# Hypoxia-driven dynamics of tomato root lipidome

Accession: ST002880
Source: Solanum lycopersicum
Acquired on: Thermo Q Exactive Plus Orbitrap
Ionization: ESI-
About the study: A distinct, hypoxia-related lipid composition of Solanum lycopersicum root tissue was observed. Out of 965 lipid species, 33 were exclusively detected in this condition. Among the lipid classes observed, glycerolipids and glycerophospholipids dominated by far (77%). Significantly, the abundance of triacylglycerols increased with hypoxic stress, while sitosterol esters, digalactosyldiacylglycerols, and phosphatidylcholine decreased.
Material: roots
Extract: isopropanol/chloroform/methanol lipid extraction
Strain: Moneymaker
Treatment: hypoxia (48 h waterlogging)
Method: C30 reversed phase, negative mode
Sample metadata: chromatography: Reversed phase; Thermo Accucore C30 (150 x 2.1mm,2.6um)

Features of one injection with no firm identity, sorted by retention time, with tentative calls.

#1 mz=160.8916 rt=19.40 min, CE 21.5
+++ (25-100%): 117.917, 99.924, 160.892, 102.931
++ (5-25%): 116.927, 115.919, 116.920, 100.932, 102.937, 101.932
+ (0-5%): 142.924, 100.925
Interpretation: Likely inorganic or metal-containing ion. The spectrum may be mixed.

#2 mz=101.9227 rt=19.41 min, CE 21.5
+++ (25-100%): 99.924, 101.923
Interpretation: Likely inorganic or metal-containing ion. The spectrum may be mixed.

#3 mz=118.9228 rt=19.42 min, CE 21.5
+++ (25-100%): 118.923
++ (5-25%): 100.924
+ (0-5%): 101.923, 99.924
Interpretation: Likely inorganic or metal-containing ion.

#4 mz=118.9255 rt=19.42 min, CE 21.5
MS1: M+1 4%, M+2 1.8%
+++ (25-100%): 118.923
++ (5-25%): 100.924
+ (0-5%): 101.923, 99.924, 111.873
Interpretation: Likely inorganic or metal-containing ion.

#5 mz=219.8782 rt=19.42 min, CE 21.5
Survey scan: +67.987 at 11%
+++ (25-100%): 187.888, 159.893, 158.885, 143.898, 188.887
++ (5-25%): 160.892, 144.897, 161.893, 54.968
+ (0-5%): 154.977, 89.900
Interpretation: Likely inorganic or metal-containing ion.

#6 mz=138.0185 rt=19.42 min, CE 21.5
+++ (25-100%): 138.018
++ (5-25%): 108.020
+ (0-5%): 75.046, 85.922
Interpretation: Likely inorganic or metal-containing ion. This scan alone may not settle the call.

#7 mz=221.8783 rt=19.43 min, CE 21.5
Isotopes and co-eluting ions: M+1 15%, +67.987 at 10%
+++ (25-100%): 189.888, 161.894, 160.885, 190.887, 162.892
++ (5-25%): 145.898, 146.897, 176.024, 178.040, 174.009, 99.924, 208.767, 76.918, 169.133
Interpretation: Likely inorganic or metal-containing ion.

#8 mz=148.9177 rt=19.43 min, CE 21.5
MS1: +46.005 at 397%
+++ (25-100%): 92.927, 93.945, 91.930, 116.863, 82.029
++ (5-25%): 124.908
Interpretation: Likely inorganic or metal-containing ion. This scan alone may not settle the call.

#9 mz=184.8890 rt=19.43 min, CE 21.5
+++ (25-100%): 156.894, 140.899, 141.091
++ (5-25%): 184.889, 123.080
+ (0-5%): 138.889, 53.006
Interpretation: Mass differences fit CO to 156.894, CO2 to 140.899. The spectrum may be mixed.

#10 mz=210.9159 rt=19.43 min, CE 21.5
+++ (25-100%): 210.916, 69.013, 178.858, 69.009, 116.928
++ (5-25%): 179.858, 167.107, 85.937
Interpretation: Likely inorganic or metal-containing ion. This scan alone may not settle the call.

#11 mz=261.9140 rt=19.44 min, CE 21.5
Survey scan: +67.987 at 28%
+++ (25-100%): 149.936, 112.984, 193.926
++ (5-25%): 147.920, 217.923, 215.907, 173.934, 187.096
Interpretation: Likely inorganic or metal-containing ion.

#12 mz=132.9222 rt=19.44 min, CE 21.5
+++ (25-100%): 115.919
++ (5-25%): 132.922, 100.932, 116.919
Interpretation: Likely inorganic or metal-containing ion. This scan alone may not settle the call.

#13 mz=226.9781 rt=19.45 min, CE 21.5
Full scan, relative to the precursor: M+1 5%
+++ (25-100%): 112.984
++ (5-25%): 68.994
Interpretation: Likely inorganic or metal-containing ion. This scan alone may not settle the call.

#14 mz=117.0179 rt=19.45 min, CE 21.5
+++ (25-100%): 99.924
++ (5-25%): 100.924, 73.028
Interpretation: Likely inorganic or metal-containing ion. The spectrum may be mixed.

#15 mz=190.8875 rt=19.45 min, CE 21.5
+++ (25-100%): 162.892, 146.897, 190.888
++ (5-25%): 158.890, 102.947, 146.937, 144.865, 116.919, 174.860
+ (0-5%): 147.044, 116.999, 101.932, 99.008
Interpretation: Likely inorganic or metal-containing ion.

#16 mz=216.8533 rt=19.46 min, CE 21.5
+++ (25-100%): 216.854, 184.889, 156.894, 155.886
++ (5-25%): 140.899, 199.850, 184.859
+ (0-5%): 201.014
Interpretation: Likely inorganic or metal-containing ion. The spectrum may be mixed.

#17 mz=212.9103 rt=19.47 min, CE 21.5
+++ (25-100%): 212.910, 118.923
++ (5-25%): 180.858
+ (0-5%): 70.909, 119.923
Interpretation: Likely inorganic or metal-containing ion.

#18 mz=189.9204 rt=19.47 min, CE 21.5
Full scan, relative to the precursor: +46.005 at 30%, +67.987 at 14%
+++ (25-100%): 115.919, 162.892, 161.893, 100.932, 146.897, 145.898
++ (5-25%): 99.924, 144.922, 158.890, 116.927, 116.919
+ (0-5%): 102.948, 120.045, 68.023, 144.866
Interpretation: Likely inorganic or metal-containing ion.

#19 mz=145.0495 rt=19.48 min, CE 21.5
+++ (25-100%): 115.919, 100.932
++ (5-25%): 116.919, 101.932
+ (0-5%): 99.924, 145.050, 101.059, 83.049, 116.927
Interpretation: Likely inorganic or metal-containing ion. The spectrum may be mixed.

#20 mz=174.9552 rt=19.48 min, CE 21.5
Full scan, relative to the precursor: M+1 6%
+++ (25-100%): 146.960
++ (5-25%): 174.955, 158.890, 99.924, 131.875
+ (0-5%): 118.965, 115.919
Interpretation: Likely inorganic or metal-containing ion.

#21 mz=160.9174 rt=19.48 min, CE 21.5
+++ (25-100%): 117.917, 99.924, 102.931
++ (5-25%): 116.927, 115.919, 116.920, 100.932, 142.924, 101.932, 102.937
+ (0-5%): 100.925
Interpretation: Likely inorganic or metal-containing ion. The spectrum may be mixed.

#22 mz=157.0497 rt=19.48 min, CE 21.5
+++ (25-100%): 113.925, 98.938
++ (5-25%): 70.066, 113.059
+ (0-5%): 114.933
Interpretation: Likely inorganic or metal-containing ion. The spectrum may be mixed.
